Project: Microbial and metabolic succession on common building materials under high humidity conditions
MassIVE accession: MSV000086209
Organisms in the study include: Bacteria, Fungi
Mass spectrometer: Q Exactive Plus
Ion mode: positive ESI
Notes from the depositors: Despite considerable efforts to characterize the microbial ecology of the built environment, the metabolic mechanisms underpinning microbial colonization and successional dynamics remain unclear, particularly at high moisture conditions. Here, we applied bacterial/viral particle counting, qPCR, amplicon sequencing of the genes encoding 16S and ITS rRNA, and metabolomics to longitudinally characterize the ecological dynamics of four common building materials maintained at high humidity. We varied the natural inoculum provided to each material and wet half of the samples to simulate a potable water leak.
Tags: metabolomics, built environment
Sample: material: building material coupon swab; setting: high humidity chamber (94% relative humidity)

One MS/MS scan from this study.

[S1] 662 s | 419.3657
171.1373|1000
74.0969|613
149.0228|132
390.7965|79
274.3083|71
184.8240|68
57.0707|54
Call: Fragments with one fitting formula: 74.0969 C4H12N+, 57.0707 C4H9+. Formula candidates: C23H51N2O2S+ (score 0.09, explains 63%).
